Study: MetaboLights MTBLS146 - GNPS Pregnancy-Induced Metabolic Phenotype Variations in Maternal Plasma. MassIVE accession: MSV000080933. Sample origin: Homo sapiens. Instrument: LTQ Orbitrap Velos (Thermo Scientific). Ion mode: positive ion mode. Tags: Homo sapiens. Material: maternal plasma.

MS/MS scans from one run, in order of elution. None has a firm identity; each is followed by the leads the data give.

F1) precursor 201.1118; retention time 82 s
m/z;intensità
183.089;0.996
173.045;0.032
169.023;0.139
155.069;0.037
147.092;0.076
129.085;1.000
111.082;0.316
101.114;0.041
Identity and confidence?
Ion formula probably C10H17O4+. A better scan would help confirm this. Much of the strong signal is not assigned to this ion.

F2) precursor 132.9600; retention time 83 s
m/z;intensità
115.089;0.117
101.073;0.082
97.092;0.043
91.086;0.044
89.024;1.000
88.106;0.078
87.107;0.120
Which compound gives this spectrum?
Likely inorganic or metal-containing ion. A better scan would help confirm this. (p = 0.78)

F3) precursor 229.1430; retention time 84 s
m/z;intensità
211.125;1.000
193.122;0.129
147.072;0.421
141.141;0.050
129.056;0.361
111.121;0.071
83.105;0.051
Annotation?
Ion formula probably C12H21O4+. Much of the strong signal is not assigned to this ion.

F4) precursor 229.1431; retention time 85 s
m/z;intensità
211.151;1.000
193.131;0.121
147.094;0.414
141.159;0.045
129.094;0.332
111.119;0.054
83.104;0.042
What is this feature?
Ion formula probably C12H21O4+. A better scan would help confirm this. Much of the strong signal is not assigned to this ion.

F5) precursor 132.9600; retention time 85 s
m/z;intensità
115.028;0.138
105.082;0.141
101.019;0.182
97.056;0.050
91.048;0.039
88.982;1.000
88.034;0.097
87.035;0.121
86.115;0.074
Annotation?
Likely inorganic or metal-containing ion. A better scan would help confirm this. (p = 0.78)

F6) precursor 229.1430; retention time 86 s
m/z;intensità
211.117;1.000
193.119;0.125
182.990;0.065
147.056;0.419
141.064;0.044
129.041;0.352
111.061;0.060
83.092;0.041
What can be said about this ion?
Composition C12H21O4+; not identified further. A better scan would help confirm this. Much of the strong signal is not assigned to this ion.

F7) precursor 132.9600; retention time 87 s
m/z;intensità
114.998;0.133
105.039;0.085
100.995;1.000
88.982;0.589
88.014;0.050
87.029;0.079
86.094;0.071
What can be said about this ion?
Likely inorganic or metal-containing ion. A better scan would help confirm this. (p = 0.78)

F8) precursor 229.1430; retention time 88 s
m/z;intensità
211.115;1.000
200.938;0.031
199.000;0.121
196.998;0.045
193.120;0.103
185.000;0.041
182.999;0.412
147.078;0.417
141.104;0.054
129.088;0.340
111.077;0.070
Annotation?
Ion formula probably C12H21O4+. A better scan would help confirm this. Much of the strong signal is not assigned to this ion.

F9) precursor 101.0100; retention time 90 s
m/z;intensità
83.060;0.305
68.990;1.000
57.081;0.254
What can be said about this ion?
Likely inorganic or metal-containing ion. A better scan would help confirm this. (p = 0.78)

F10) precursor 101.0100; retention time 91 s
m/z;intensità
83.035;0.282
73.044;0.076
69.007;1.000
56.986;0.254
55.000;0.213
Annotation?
Likely inorganic or metal-containing ion. A better scan would help confirm this. (p = 0.78)

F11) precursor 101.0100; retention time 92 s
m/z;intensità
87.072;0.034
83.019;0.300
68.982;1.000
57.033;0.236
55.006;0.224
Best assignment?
Likely inorganic or metal-containing ion. A better scan would help confirm this. (p = 0.71)

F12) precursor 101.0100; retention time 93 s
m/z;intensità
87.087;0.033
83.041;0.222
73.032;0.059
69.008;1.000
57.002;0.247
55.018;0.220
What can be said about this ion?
Likely inorganic or metal-containing ion. A better scan would help confirm this. (p = 0.78)

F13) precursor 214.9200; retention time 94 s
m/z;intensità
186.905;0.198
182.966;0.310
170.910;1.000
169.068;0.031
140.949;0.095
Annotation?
Likely inorganic or metal-containing ion. (p = 0.65)

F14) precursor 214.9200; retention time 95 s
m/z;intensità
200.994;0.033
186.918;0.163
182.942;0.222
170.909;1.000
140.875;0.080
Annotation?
Likely inorganic or metal-containing ion. A better scan would help confirm this. (p = 0.78)

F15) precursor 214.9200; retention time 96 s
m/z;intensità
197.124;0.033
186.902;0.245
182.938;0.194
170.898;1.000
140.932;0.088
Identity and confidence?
Likely inorganic or metal-containing ion. (p = 0.80)
